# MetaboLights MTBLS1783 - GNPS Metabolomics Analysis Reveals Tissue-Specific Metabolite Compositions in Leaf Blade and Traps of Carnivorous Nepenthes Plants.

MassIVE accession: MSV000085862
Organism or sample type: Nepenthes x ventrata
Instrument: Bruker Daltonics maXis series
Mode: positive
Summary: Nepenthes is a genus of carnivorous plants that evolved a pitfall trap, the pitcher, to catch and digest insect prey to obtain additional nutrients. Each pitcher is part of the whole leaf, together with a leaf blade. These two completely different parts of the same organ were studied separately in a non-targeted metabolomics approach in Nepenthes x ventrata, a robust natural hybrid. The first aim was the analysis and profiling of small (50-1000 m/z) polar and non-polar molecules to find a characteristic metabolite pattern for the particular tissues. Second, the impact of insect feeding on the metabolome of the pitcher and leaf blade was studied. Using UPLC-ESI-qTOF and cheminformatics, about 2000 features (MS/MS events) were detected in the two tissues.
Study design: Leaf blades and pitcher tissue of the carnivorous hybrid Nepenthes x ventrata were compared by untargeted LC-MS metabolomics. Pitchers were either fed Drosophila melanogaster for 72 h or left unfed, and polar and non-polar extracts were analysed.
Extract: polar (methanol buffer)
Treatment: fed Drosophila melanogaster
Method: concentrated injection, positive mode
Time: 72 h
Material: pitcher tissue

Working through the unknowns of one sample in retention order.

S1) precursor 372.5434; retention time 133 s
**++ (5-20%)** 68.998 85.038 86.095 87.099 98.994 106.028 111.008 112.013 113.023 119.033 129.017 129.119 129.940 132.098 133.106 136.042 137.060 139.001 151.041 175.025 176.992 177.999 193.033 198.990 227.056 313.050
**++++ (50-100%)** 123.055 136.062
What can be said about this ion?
Low-mass fragments fit 113.023 C5H5O3+, 111.008 C5H3O3+. Formula: undetermined. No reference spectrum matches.

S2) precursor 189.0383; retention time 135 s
**++ (5-20%)** 54.004 55.018 [C3H3O+] 55.054 [C4H7+] 56.022 59.020 72.043 73.032 73.045 83.047 83.087 84.043 91.056 96.083 97.029 [C5H5O2+ (C2H4O4 lost)] 101.023 [C4H5O3+ (C3H4O3 lost)] 108.042 111.030 112.007 116.044 117.017 [C4H5O4+ (C3H4O2 lost)] 121.027 128.060 142.050 142.085 147.029 [C5H7O5+ (C2H2O lost)]
**+++ (20-50%)** 57.034 [C3H5O+] 110.024
**++++ (50-100%)** 129.018 [C5H5O4+ (C2H4O2 lost)]
What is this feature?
Best ion formula, uncertain: C7H9O6+. Confidence 0.80.

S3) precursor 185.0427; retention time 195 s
**+ (0-5%)** 127.891 151.924
**++ (5-20%)** 52.033 53.040 [C4H5+] 55.934 69.032 80.039 81.034 [C5H5O+] 81.046 83.048 [C5H7O+] 95.053 97.029 [C5H5O2+ (C3H4O3 lost)] 100.931 107.015 107.949 108.026 109.027 [C6H5O2+ (C2H4O3 lost)] 117.056 124.998 127.124 133.973 135.011 138.054 155.070 167.035 [C8H7O4+ (H2O lost)] 185.040
**++++ (50-100%)** 126.030
What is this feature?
Tentatively 3-O-methylgallic acid, COc1cc(C(=O)O)cc(O)c1O (C8H8O5, [M+H]+). Confidence 0.58.
Chance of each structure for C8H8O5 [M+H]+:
- 3-O-methylgallic acid, COc1cc(C(=O)O)cc(O)c1O (0.58)
- none of these (0.42)

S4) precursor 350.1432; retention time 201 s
**+ (0-5%)** 96.079 127.042 172.076 [C11H10NO+] 173.068 174.976 180.083
**++ (5-20%)** 71.978 85.027 88.046 93.034 [C6H5O+] 97.029 [C5H5O2+] 101.061 [C5H9O2+] 103.034 111.047 112.044 121.039 123.059 145.045 152.042 169.097 202.043 303.037
**+++ (20-50%)** 139.039 [C7H7O3+]
**++++ (50-100%)** 171.064 [C8H11O4+]
Which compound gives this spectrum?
C14H24NO9+; most likely C14H20O9 as [M+NH4]+. No structure assigned. This scan alone may not settle the call. Confidence 0.84.
Chance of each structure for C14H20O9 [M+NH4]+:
- Koaburaside, COc1cc(OC2OC(CO)C(O)C(O)C2O)cc(OC)c1O (0.28)
- COc1ccc(O)c(OC2OC(CO)C(O)C(O)C2O)c1OC (0.11)
- COc1cc(OC2OC(CO)C(O)C(O)C2O)cc(O)c1OC (0.08)
- COc1cccc(OOC2OC(CO)C(O)C(O)C2O)c1OC (0.03)
- none of these (0.50)

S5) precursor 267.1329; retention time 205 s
**++ (5-20%)** 50.020 56.050 [C3H6N+] 67.953 77.037 94.074 123.069 128.952 131.052 151.034 221.125 223.119 226.978 239.912 250.105 [C13H16NO4+ (NH3 lost)] 261.026
**+++ (20-50%)** 84.044 [C4H6NO+] 103.052 130.049 [C5H8NO3+] 138.090 [C8H12NO+]
**++++ (50-100%)** 121.065 [C8H9O+]
Identity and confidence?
Tentatively gamma-glutamyltyramine, NC(CCC(=O)NCCc1ccc(O)cc1)C(=O)O (C13H18N2O4, [M+H]+). Class: Carboxylic acids and derivatives. This scan alone may not settle the call. Confidence 0.63.
Chance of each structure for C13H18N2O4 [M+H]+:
- gamma-glutamyltyramine, NC(CCC(=O)NCCc1ccc(O)cc1)C(=O)O (0.63)
- NC(=O)CCC(NCCc1ccc(O)cc1)C(=O)O (0.04)
- none of these (0.33)

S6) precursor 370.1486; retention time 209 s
**+ (0-5%)** 136.060 [C4H10NO4+] 267.012 291.086 [C15H15O6+ (C2H9NO2 lost)] 306.007
**++ (5-20%)** 91.053 119.020 119.048 [C8H7O+] 120.060 148.049 187.917 195.973 208.108 225.954 234.993 267.970 271.334 344.116 370.151 [precursor]
**++++ (50-100%)** 147.043 [C9H7O2+]
What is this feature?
Best ion formula, uncertain: C17H24NO8+. Confidence 0.80.

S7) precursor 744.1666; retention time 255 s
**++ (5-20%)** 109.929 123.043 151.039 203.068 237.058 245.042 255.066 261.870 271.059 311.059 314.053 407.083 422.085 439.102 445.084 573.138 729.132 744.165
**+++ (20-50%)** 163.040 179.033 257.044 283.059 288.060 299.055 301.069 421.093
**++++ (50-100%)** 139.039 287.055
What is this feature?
Best ion formula, uncertain: C35H35O16S+. What was isolated is the M+1 isotope of that ion. Confidence 0.59.

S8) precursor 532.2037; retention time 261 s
**+ (0-5%)** 81.033 [C5H5O+]
**++ (5-20%)** 127.040 [C6H7O3+] 128.984 133.068 173.052 189.068 [C15H9+] 192.072 193.068 203.066 257.073 315.042 317.096 343.026 [C13H11O11+] 353.122 [C17H21O8+] 410.892 470.961
**++++ (50-100%)** 191.071 [C11H11O3+]
What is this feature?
C23H34NO13+; most likely C23H30O13 as [M+NH4]+. No structure assigned. Class: Organooxygen compounds. This scan alone may not settle the call. Confidence 0.85.
